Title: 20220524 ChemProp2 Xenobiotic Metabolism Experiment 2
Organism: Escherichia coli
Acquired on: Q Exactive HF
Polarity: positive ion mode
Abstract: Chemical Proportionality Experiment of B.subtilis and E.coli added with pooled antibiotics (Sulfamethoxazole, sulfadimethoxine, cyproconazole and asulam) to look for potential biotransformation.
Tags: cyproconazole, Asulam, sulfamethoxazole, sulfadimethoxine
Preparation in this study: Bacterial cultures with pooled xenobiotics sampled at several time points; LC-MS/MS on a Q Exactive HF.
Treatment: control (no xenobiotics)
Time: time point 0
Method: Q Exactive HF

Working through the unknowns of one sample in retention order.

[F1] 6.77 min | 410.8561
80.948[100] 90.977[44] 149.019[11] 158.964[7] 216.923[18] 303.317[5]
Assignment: Reads as inorganic or metal-containing ion.

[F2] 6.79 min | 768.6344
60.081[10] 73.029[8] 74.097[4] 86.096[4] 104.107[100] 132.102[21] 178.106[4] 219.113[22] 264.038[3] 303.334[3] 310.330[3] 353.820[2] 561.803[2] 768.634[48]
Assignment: Tentative composition C45H86NO8+.
Annotated peaks: m/z 768.634 C45H86NO8+ (precursor) | m/z 132.102 C6H14NO2+ | m/z 104.107 C5H14NO+ | m/z 73.029 C3H5O2+ | m/z 60.081 C3H10N+

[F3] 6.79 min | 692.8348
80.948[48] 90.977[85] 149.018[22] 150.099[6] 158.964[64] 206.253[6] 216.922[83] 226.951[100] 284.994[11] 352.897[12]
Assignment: Reads as inorganic or metal-containing ion.

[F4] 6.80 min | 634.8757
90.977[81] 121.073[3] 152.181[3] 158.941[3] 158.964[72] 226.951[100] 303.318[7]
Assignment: Reads as inorganic or metal-containing ion.

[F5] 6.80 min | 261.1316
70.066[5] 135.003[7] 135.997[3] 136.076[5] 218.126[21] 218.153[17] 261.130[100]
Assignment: Losses from the precursor: HNCO to 218.126. By mass alone: 136.076 C8H10NO+. Possible markers: 136.076 (tyrosine immonium).

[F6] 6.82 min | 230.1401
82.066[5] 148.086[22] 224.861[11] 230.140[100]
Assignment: Likely formula C12H15N5 ([M+H]+, ion C12H16N5+). This scan alone may not settle the call.
Annotated peaks: m/z 230.140 C12H16N5+ (precursor) | m/z 148.086 C8H10N3+ | m/z 82.066 C5H8N+

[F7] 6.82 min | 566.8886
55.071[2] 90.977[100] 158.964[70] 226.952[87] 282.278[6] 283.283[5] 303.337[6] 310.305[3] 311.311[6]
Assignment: Reads as inorganic or metal-containing ion.

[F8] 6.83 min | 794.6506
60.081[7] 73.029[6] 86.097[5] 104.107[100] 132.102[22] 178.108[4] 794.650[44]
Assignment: Tentative composition C47H88NO8+.
Annotated peaks: m/z 794.650 C47H88NO8+ (precursor) | m/z 132.102 C6H14NO2+ | m/z 104.107 C5H14NO+ | m/z 86.097 C5H12N+ | m/z 73.029 C3H5O2+ | m/z 60.081 C3H10N+

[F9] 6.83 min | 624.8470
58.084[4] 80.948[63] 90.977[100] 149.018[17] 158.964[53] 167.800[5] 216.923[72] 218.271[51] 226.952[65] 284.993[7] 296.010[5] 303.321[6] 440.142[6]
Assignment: Reads as inorganic or metal-containing ion.

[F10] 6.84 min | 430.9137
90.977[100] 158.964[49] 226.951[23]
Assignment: Likely salt cluster ion: C6H6O12Na7+.

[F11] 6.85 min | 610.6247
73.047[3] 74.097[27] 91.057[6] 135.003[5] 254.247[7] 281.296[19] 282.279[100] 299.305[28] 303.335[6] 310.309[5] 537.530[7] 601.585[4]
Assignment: Candidate ion formulas, none certain: C38H80N3O2+ (score 0.41, explains 52%).

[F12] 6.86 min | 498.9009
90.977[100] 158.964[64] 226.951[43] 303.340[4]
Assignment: Likely salt cluster ion: C7H3O10F6Na6+.

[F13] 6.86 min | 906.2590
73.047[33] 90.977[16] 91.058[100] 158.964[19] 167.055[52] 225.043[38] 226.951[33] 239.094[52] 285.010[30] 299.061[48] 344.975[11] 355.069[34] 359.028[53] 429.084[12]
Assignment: Reads as siloxane background ion.

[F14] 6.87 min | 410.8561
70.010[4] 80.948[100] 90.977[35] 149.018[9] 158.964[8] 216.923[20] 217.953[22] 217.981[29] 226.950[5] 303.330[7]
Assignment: Reads as inorganic or metal-containing ion.

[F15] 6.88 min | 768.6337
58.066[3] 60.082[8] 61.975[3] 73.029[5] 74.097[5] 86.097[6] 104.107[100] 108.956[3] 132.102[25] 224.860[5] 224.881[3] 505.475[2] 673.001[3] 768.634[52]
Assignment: Tentative composition C45H86NO8+.
Annotated peaks: m/z 768.634 C45H86NO8+ (precursor) | m/z 132.102 C6H14NO2+ | m/z 104.107 C5H14NO+ | m/z 86.097 C5H12N+ | m/z 74.097 C4H12N+ | m/z 73.029 C3H5O2+ | m/z 60.082 C3H10N+

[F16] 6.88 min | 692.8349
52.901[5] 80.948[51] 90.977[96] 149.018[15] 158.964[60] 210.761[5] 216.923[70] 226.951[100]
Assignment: Reads as inorganic or metal-containing ion.

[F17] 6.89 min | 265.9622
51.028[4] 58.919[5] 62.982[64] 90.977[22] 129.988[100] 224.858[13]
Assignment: Reads as inorganic or metal-containing ion.

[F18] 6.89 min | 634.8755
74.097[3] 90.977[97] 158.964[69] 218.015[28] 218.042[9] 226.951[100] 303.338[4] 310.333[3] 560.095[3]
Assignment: Reads as inorganic or metal-containing ion.

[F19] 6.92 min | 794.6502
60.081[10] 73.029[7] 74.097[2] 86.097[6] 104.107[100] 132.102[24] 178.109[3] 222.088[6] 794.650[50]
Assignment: Tentative composition C47H88NO8+.
Annotated peaks: m/z 794.650 C47H88NO8+ (precursor) | m/z 132.102 C6H14NO2+ | m/z 104.107 C5H14NO+ | m/z 86.097 C5H12N+ | m/z 73.029 C3H5O2+ | m/z 60.081 C3H10N+

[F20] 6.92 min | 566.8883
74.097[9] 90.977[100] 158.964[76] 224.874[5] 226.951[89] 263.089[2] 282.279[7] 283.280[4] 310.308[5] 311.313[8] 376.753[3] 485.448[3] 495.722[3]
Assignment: Reads as inorganic or metal-containing ion.

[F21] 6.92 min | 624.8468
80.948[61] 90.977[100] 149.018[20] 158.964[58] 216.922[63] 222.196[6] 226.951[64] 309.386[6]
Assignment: Reads as inorganic or metal-containing ion.

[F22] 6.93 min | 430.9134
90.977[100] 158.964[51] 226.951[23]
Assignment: Likely salt cluster ion: C6H6O12Na7+.

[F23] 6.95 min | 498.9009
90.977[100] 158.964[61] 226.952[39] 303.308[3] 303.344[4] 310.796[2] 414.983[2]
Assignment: Likely salt cluster ion: C7H3O10F6Na6+.

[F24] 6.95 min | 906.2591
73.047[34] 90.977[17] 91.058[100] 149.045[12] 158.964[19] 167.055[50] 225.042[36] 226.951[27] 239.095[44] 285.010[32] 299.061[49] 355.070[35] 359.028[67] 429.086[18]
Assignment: Reads as siloxane background ion.

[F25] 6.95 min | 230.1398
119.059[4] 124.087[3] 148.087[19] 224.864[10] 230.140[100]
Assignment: Likely formula C12H15N5 ([M+H]+, ion C12H16N5+).
Annotated peaks: m/z 230.140 C12H16N5+ (precursor) | m/z 148.087 C8H10N3+ | m/z 124.087 C6H10N3+

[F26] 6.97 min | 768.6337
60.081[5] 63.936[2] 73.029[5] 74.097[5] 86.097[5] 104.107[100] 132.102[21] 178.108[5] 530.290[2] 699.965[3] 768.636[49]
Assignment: Tentative composition C45H86NO8+.
Annotated peaks: m/z 768.636 C45H86NO8+ (precursor) | m/z 178.108 C7H16NO4+ | m/z 132.102 C6H14NO2+ | m/z 104.107 C5H14NO+ | m/z 86.097 C5H12N+ | m/z 74.097 C4H12N+ | m/z 73.029 C3H5O2+ | m/z 60.081 C3H10N+

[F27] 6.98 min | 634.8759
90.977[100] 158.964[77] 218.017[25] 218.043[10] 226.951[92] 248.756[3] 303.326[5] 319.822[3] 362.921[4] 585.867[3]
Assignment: Reads as inorganic or metal-containing ion.

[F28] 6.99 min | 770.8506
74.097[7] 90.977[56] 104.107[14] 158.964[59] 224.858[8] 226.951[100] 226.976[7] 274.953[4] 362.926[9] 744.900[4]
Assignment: By mass alone: 104.107 C5H14NO+, 74.097 C4H12N+.

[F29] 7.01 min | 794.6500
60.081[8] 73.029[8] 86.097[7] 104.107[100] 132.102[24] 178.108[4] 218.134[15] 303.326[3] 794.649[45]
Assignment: Tentative composition C47H88NO8+.
Annotated peaks: m/z 794.649 C47H88NO8+ (precursor) | m/z 132.102 C6H14NO2+ | m/z 104.107 C5H14NO+ | m/z 86.097 C5H12N+ | m/z 73.029 C3H5O2+ | m/z 60.081 C3H10N+
